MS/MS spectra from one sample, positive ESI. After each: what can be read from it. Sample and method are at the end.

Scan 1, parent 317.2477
very strong, above 60% of base peak at m/z 317.2466 [C21H33O2+ precursor].
strong, 25-60% at m/z 299.2361 [C21H31O+ (loss of H2O)] 81.0336 [C5H5O+] 81.0698 [C6H9+] 119.0851 [C9H11+ (loss of C12H22O2)] 131.0851 [C10H11+ (loss of C11H22O2)] 95.0854 [C7H11+] 93.0696 [C7H9+].
medium, 5-25% at m/z 133.1008 109.1011 [C8H13+].
Interpretation: The ion is C21H33O2+. This scan alone may not settle the call. Estimated probability 0.93. Retention 269 s.

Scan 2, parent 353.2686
very strong, above 60% of base peak at m/z 95.0855 [C7H11+] 81.0701 [C6H9+].
strong, 25-60% at m/z 109.1011 [C8H13+] 121.1012 93.0699 [C7H9+] 107.0854 [C8H11+] 79.0543 [C6H7+] 135.1167.
medium, 5-25% at m/z 149.1326 [C11H17+] 133.1009.
Interpretation: Likely the lipid MG 18:3 (C21H36O4, [M+H]+). Estimated probability 0.90. Retention 256 s.

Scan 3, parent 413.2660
very strong, above 60% of base peak at m/z 413.2654 [C24H38NaO4+ precursor].
strong, 25-60% at m/z 271.2050 [C19H27O+ (loss of C5H11NaO3)].
medium, 5-25% at m/z 395.2941 299.2366 [C21H31O+ (loss of C3H7NaO3)] 85.0649 [C5H9O+] 253.1951 [C19H25+ (loss of C5H13NaO4)] 119.0854 [C9H11+] 234.2213 147.1167 [C11H15+] 81.0700 [C6H9+].
Interpretation: Likely formula C24H38O4 ([M+Na]+, ion C24H38NaO4+). Estimated probability 0.76. Retention 289 s.
Possible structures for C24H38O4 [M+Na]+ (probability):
- Apocholic acid, CC(CCC(=O)O)C1CCC2=C3CCC4CC(O)CCC4(C)C3CC(O)C21C: 0.07
- CC(CCC(=O)O)C1CCC2C3CC(=O)C4CC(O)CCC4(C)C3CCC12C: 0.04
- 3a,7k-chenodeoxy-cholic-acid, CC(CCC(=O)O)C1CCC2C3C(=O)CC4CC(O)CCC4(C)C3CCC12C: 0.04
- not listed: 0.85

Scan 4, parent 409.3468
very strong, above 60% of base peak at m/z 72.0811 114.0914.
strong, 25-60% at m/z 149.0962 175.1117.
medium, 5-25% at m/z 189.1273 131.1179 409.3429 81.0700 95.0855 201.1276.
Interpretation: The ion is C29H45O+. Another ion of the same compound would help confirm this. Much of the strong signal is not assigned to this ion. Retention 305 s.

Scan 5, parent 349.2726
very strong, above 60% of base peak at m/z 349.2718 [C22H37O3+ precursor].
strong, 25-60% at m/z 179.1429 [C12H19O+ (loss of C10H18O2)].
medium, 5-25% at m/z 308.1254 123.0804 [C8H11O+].
weak, below 5% at m/z 109.0648 [C7H9O+] 81.0700 [C6H9+] 91.0542 [C7H7+] 95.0854 [C7H11+] 119.0854 93.0698.
Interpretation: [M+H]+ of C22H36O3; a weak lead is 12,15-Epoxy-13,14-dimethyleicosa-10,12,14-trienoic acid, CCCCCc1oc(C=CCCCCCCCCC(=O)O)c(C)c1C or something close to it. Estimated probability 0.52. Retention 300 s.
Possible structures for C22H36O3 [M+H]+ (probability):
- 12,15-Epoxy-13,14-dimethyleicosa-10,12,14-trienoic acid, CCCCCc1oc(C=CCCCCCCCCC(=O)O)c(C)c1C: 0.32
- not listed: 0.68

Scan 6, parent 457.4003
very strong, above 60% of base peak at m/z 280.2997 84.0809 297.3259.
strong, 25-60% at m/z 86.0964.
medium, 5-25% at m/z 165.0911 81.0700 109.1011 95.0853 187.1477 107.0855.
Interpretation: Ranked ion formulas (unconfirmed): C26H53N2O4+, score 0.64. If right, neutral C26H52N2O4, [M+H]+. If C26H53N2O4+: fragments: 297.3259 C19H41N2+, 280.2997 C19H38N+, 187.1477 C14H19+, 165.0911 C10H13O2+, 109.1011 C8H13+, 107.0855 C8H11+, 95.0853 C7H11+, 86.0964 C5H12N+, 84.0809 C5H10N+, 81.0700 C6H9+. Retention 263 s.

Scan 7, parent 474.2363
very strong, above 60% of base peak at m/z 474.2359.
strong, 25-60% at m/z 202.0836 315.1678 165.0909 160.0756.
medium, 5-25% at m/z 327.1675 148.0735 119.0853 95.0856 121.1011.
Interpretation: By mass alone: 119.0853 C9H11+, 95.0856 C7H11+. Ranked ion formulas (unconfirmed): C26H33N3NaO4+, score 0.09. Retention 264 s.

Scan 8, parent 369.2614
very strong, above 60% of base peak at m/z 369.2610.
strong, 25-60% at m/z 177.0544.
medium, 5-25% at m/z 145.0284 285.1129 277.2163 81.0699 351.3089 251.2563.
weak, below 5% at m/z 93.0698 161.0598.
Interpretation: By mass alone: 93.0698 C7H9+, 81.0699 C6H9+. Retention 297 s.

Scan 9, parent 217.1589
very strong, above 60% of base peak at m/z 217.1588 [C15H21O+ precursor].
strong, 25-60% at m/z 97.0285 91.0543 [C7H7+ (loss of C8H14O)] 105.0698 [C8H9+ (loss of C7H12O)] 129.0700 [C10H9+ (loss of C5H12O)] 79.0544 [C6H7+ (loss of C9H14O)] 119.0856 [C9H11+ (loss of C6H10O)] 93.0700 [C7H9+ (loss of C8H12O)] 107.0492 [C7H7O+ (loss of C8H14)].
medium, 5-25% at m/z 131.0857 [C10H11+ (loss of C5H10O)].
Interpretation: The ion is C15H21O+. Estimated probability 1.00. Retention 283 s.

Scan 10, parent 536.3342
very strong, above 60% of base peak at m/z 104.1069 [C5H14NO+] 184.0732 [C5H15NO4P+].
strong, 25-60% at m/z 86.0965 [C5H12N+].
medium, 5-25% at m/z 536.3318 [C26H51NO8P+ precursor] 124.9999 [C2H6O4P+] 518.3240 [C26H49NO7P+ (loss of H2O)].
weak, below 5% at m/z 128.1070 81.0701.
Interpretation: Tentatively the lipid LPC 18:2;O (C26H50NO8P, [M+H]+). Estimated probability 0.95. Retention 290 s.

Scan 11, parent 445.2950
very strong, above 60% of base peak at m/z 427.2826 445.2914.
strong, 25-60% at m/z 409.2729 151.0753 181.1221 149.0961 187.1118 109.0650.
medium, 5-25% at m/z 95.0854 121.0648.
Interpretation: Neutral losses: 2 H2O to 409.2729. By mass alone: 149.0961 C10H13O+, 121.0648 C8H9O+, 109.0650 C7H9O+, 95.0854 C7H11+. Retention 291 s.

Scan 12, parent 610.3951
very strong, above 60% of base peak at m/z 84.0809 [C5H10N+].
strong, 25-60% at m/z 610.3951 [C33H56NO9+ precursor] 306.1545 [C13H24NO7+] 81.0700 [C6H9+].
medium, 5-25% at m/z 95.0855 [C7H11+] 144.1017 [C7H14NO2+] 123.1166 304.1389 [C13H22NO7+] 121.1011 93.0699 [C7H9+].
Interpretation: Tentative composition C33H56NO9+. Estimated probability 0.54. Retention 255 s.

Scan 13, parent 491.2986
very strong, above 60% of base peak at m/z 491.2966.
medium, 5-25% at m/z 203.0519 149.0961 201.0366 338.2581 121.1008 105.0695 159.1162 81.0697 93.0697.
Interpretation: By mass alone: 149.0961 C10H13O+, 105.0695 C8H9+, 93.0697 C7H9+, 81.0697 C6H9+. Retention 286 s.

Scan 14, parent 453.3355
very strong, above 60% of base peak at m/z 86.0601 205.1586 [C14H21O+] 189.1636 [C14H21+] 201.1636 [C15H21+] 145.1011 [C11H13+] 407.3305 [C29H43O+ (loss of CH2O2)].
strong, 25-60% at m/z 107.0855 [C8H11+] 119.0855 [C9H11+] 453.3373 [C30H45O3+ precursor] 187.1480 [C14H19+].
Interpretation: The ion is C30H45O3+. Likely class: Prenol lipids. Estimated probability 0.99. Retention 285 s.
Possible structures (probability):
- euscaphic acid, CC1CCC2(C(=O)O)CCC3(C)C(=CCC4C5(C)CC(O)C(O)C(C)(C)C5CCC43C)C2C1(C)O as [M+H-2H2O]+: 0.30
- C=C(C)C1CCC2(C(=O)O)CCC3(C)C(CCC4C5(C)CCC(=O)C(C)(C)C5C(O)CC43C)C12 as [M+H-H2O]+: 0.04
- arjunic acid, CC1(C)CCC2(C(=O)O)CCC3(C)C(=CCC4C5(C)CC(O)C(O)C(C)(C)C5CCC43C)C2C1O as [M+H-2H2O]+: 0.04
- bayogenin, CC1(C)CCC2(C(=O)O)CCC3(C)C(=CCC4C5(C)CC(O)C(O)C(C)(CO)C5CCC43C)C2C1 as [M+H-2H2O]+: 0.04
- not listed: 0.58

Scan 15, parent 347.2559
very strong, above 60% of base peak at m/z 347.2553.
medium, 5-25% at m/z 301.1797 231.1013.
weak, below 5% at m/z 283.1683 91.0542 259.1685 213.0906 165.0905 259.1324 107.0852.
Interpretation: By mass alone: 107.0852 C8H11+, 91.0542 C7H7+. Commonly read as 91.0542 (benzyl or tropylium), though other structures fit. Retention 293 s.

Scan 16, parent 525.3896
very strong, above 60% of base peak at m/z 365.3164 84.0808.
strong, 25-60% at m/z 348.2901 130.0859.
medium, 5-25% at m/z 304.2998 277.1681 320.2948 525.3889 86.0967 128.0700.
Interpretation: Ranked ion formulas (unconfirmed): C29H53N2O6+, score 0.76. If C29H53N2O6+: assigned ions: 365.3164 C22H41N2O2+, 348.2901 C22H38NO2+, 320.2948 C21H38NO+, 304.2998 C21H38N+, 130.0859 C6H12NO2+, 128.0700 C6H10NO2+, 86.0967 C5H12N+, 84.0808 C5H10N+. Retention 265 s.

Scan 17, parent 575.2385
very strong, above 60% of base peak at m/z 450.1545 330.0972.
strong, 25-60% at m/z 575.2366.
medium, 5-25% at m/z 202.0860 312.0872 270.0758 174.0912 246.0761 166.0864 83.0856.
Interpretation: By mass alone: 166.0864 C9H12NO2+, 83.0856 C6H11+. Ranked ion formulas (unconfirmed): C32H35N2O8+, score 0.32. Retention 261 s.

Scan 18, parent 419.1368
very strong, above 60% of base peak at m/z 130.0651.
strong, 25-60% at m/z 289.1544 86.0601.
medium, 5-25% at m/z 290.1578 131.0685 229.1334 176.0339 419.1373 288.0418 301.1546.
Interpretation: By mass alone: 130.0651 C9H8N+, 86.0601 C4H8NO+. Commonly read as 130.0651 (indole methylene), though other structures fit. Retention 284 s.

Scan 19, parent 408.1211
very strong, above 60% of base peak at m/z 286.0628 [C16H13ClNO2+ (loss of C4H10O4)] 132.0113.
strong, 25-60% at m/z 282.1124 [C17H16NO3+ (loss of C3H7ClO3)] 251.0942 [C16H13NO2+•] 344.0684 [C18H15ClNO4+ (loss of C2H8O2)] 317.0812 [C17H16ClNO3+•] 390.1097 [C20H21ClNO5+ (loss of H2O)] 285.0547 [C16H12ClNO2+•] 114.0913 [C6H12NO+] 318.0894 [C17H17ClNO3+ (loss of C3H6O3)].
Interpretation: Likely formula C20H22ClNO6 ([M+H]+, ion C20H23ClNO6+). Estimated probability 0.81. Retention 288 s.
Possible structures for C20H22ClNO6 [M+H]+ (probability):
- CCOC(=O)C1C2=COCCN2C(C)=C(C(=O)OC)C1(O)c1ccccc1Cl (in silico): 0.15
- not listed: 0.85

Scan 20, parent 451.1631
very strong, above 60% of base peak at m/z 86.0601 [C4H8NO+].
medium, 5-25% at m/z 419.1364 [C21H24ClN2O5+ (loss of CH4O)] 334.0837 [C17H17ClNO4+ (loss of C5H11NO2)] 260.0468 [C14H11ClNO2+ (loss of C8H17NO4)] 288.0418 [C15H11ClNO3+ (loss of C7H17NO3)] 176.0342 [C9H6NO3+].
weak, below 5% at m/z 316.0735 208.0602 232.0519 270.0317.
Interpretation: Likely formula C22H27ClN2O6 ([M+H]+, ion C22H28ClN2O6+). Estimated probability 0.99. Retention 284 s.
Possible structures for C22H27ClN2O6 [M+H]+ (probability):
- CCOC(=O)C1=C(COCCNC(C)=O)N=C(C)C(C(=O)OC)C1c1ccccc1Cl (in silico): 0.22
- not listed: 0.78

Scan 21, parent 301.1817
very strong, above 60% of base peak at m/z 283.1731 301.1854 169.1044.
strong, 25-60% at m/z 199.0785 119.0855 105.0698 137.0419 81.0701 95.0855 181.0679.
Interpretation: By mass alone: 119.0855 C9H11+, 105.0698 C8H9+, 95.0855 C7H11+, 81.0701 C6H9+. Retention 298 s.

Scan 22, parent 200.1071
very strong, above 60% of base peak at m/z 200.1069 [C13H14NO+ precursor].
strong, 25-60% at m/z 109.0522 [C6H7NO+•].
medium, 5-25% at m/z 108.0443 [C6H6NO+ (loss of C7H8)] 106.0651 [C7H8N+ (loss of C6H6O)].
weak, below 5% at m/z 128.9507 107.0729 [C7H9N+•] 146.9613 135.9453 185.0829 153.9559.
Interpretation: Likely formula C13H13NO ([M+H]+, ion C13H14NO+). Likely class: Benzene and substituted derivatives. Estimated probability 0.99. Retention 258 s.
Possible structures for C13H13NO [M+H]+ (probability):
- p-(p-Toluidino)phenol, Cc1ccc(Nc2ccc(O)cc2)cc1: 0.16
- 4-(2-methylanilino)phenol, Cc1ccccc1Nc1ccc(O)cc1: 0.03
- not listed: 0.81

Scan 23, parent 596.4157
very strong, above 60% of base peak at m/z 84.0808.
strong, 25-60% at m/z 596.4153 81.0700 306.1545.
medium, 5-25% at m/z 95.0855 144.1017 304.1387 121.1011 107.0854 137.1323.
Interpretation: Ranked ion formulas (unconfirmed): C33H58NO8+, score 0.84. If C33H58NO8+: fragment formulas: 306.1545 C13H24NO7+, 304.1387 C13H22NO7+, 144.1017 C7H14NO2+, 137.1323 C10H17+, 107.0854 C8H11+, 95.0855 C7H11+, 84.0808 C5H10N+, 81.0700 C6H9+. Retention 265 s.

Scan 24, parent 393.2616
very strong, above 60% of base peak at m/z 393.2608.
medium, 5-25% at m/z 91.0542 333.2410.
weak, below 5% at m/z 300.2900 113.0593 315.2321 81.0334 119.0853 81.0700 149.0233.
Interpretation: Neutral losses: C2H4O2 to 333.2410. By mass alone: 119.0853 C9H11+, 113.0593 C6H9O2+, 91.0542 C7H7+, 81.0700 C6H9+, 81.0334 C5H5O+. Commonly read as 91.0542 (benzyl or tropylium), though other structures fit. Retention 258 s.

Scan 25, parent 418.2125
very strong, above 60% of base peak at m/z 130.0651 [C9H8N+].
strong, 25-60% at m/z 289.1545 [C16H21N2O3+ (loss of C9H7N)].
medium, 5-25% at m/z 229.1335 [C14H17N2O+ (loss of C11H11NO2)] 301.1545 [C17H21N2O3+ (loss of C8H7N)] 418.2113 [C25H28N3O3+ precursor].
weak, below 5% at m/z 273.1599 152.0706 271.1434.
Interpretation: Likely formula C25H27N3O3 ([M+H]+, ion C25H28N3O3+). Estimated probability 0.88. Retention 281 s.

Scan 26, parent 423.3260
very strong, above 60% of base peak at m/z 189.1273 [C13H17O+] 149.0962 [C10H13O+].
strong, 25-60% at m/z 423.3236 [C29H43O2+ precursor] 264.0854 95.0855 [C7H11+].
medium, 5-25% at m/z 201.1270 [C14H17O+] 175.1114 [C12H15O+] 121.1012 165.0908 [C10H13O2+] 310.0909.
Interpretation: Tentative composition C29H43O2+. Estimated probability 0.84. Retention 280 s.

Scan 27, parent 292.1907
very strong, above 60% of base peak at m/z 123.0440 [C7H7O2+ (loss of C10H19NO)].
strong, 25-60% at m/z 170.1539 [C10H20NO+ (loss of C7H6O2)].
medium, 5-25% at m/z 153.1273 [C10H17O+ (loss of C7H9NO2)] 135.1167 292.1907 [C17H26NO3+ precursor] 114.0914 [C6H12NO+ (loss of C11H14O2)] 97.0648 [C6H9O+ (loss of C11H17NO2)] 182.1539 [C11H20NO+ (loss of C6H6O2)] 107.0855 [C8H11+ (loss of C9H15NO3)] 100.0756 [C5H10NO+ (loss of C12H16O2)].
Interpretation: [M+H]+ of C17H25NO3; a weak lead is N-[(3,4-dihydroxyphenyl)methyl]-8-methylnon-6-enamide, CC(C)C=CCCCCC(=O)NCc1ccc(O)c(O)c1 or something close to it. Estimated probability 0.52. Retention 267 s.
Possible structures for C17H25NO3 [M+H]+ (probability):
- N-[(3,4-dihydroxyphenyl)methyl]-8-methylnon-6-enamide, CC(C)C=CCCCCC(=O)NCc1ccc(O)c(O)c1: 0.37
- not listed: 0.63

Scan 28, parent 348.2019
very strong, above 60% of base peak at m/z 113.0596 [C6H9O2+].
strong, 25-60% at m/z 119.0855 [C9H11+].
medium, 5-25% at m/z 228.2319.
weak, below 5% at m/z 117.0699 91.0543.
Interpretation: Tentative composition C16H30NO7+. Estimated probability 0.79. Retention 259 s.

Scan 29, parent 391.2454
very strong, above 60% of base peak at m/z 391.2440 [C21H36NaO5+ precursor].
strong, 25-60% at m/z 149.0233 [C8H5O3+].
medium, 5-25% at m/z 119.0855 [C9H11+] 331.2231 [C19H32NaO3+ (loss of C2H4O2)].
weak, below 5% at m/z 91.0540 [C7H7+] 71.0857 [C5H11+] 123.0435 [C7H7O2+] 117.0697 [C9H9+] 85.0280 [C4H5O2+] 93.0696 [C7H9+].
Interpretation: Tentative composition C21H36NaO5+. Estimated probability 0.84. Retention 304 s.
Possible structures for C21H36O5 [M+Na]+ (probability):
- Beta-Cortol, CC12CCC(O)CC1CCC1C2C(O)CC2(C)C1CCC2(O)C(O)CO: 0.10
- not listed: 0.90

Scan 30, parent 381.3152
very strong, above 60% of base peak at m/z 381.3148 [C27H41O+ precursor].
strong, 25-60% at m/z 155.0702 363.3036 [C27H39+ (loss of H2O)] 127.1115 [C8H15O+] 159.1168 [C12H15+] 145.1013 [C11H13+] 107.0856 [C8H11+].
medium, 5-25% at m/z 95.0491 [C6H7O+] 81.0700 [C6H9+] 109.1013 [C8H13+].
Interpretation: The ion is C27H41O+. Likely class: Steroids and steroid derivatives. Estimated probability 1.00. Retention 269 s.

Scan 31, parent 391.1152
very strong, above 60% of base peak at m/z 391.1152 [C21H20NaO6+ precursor].
strong, 25-60% at m/z 119.0855 [C9H11+] 149.0233 [C8H5O3+].
medium, 5-25% at m/z 270.2417 91.0541 [C7H7+] 145.1012 [C11H13+].
weak, below 5% at m/z 117.0699 [C9H9+] 309.2576 355.2633 120.0887.
Interpretation: Likely formula C21H20O6 ([M+Na]+, ion C21H20NaO6+). Estimated probability 0.75. Retention 305 s.
Possible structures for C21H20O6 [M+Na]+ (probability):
- 5'-Demethoxydeoxypodophyllotoxin, COc1ccc(C2c3cc4c(cc3CC3COC(=O)C32)OCO4)cc1OC: 0.21
- COc1ccc2c(c1OC)C(c1ccc3c(c1)OCO3)C1C(=O)OCC1C2: 0.03
- not listed: 0.76

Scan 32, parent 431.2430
very strong, above 60% of base peak at m/z 147.0803 [C10H11O+] 413.3046 173.0961 [C12H13O+].
strong, 25-60% at m/z 171.0802 [C12H11O+] 413.2323 [C25H33O5+ (loss of H2O)] 121.0647 [C8H9O+] 225.1273 [C16H17O+] 323.1643 145.1012 [C11H13+].
medium, 5-25% at m/z 263.1436.
Interpretation: Likely Budesonide, CCCC1OC2CC3C4CCC5=CC(=O)C=CC5(C)C4C(O)CC3(C)C2(C(=O)CO)O1 or a close isomer (C25H34O6, [M+H]+). Likely class: Steroids and steroid derivatives. Estimated probability 0.88. Retention 271 s.
Possible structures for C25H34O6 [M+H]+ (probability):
- Budesonide, CCCC1OC2CC3C4CCC5=CC(=O)C=CC5(C)C4C(O)CC3(C)C2(C(=O)CO)O1: 0.15
- CCCC1OCC2(O)C(=O)C3(C)CC(O)C4C(CCC5=CC(=O)C=CC54C)C3CC2O1: 0.11
- CCCC1OC2CC3C4CCC5=CC(=O)C=CC5(C)C4C(O)CC3(C)C(=O)C2(CO)O1: 0.08
- CCCC1OC2(CC3C4CCC5=CC(=O)C=CC5(C)C4C(O)CC3(C)C2C(=O)CO)O1: 0.07
- CC12C=CC(=O)C=C1CCC1C2C(O)CC2(C)C1CC1OCCCCOC12C(=O)CO: 0.04
- not listed: 0.55

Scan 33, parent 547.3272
very strong, above 60% of base peak at m/z 255.1490 [C16H19N2O+] 422.2436 [C25H32N3O3+ (loss of C7H11NO)].
strong, 25-60% at m/z 547.3259 [C32H43N4O4+ precursor].
medium, 5-25% at m/z 271.1440 [C16H19N2O2+] 362.2218 [C23H28N3O+ (loss of C9H15NO3)].
weak, below 5% at m/z 334.1915 [C21H24N3O+] 240.1252 83.0857 [C6H11+] 243.1488 348.2073.
Interpretation: Likely formula C32H42N4O4 ([M+H]+, ion C32H43N4O4+). Likely class: Tetrapyrroles and derivatives. Estimated probability 0.76. Retention 256 s.

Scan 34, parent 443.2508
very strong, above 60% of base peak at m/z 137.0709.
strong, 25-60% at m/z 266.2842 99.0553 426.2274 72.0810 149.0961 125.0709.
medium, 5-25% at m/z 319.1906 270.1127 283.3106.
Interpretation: By mass alone: 149.0961 C10H13O+, 137.0709 C7H9N2O+, 125.0709 C6H9N2O+, 99.0553 C4H7N2O+, 72.0810 C4H10N+. Ranked ion formulas (unconfirmed): C21H39N4O2S2+, score 0.35; C23H36N2NaO5+, score 0.19. Retention 257 s.

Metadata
The study covers: Homo sapiens, Solanum lycopersicum
Acquired on: Q Exactive
Group: mixture percent fecal 1_fecal 2_tomato_serum: 100_0_0_0
Extract: 70/30 methanol/water, SPE
Method: C18 chromatography, positive mode, Q Exactive
Material: human fecal extract
Project: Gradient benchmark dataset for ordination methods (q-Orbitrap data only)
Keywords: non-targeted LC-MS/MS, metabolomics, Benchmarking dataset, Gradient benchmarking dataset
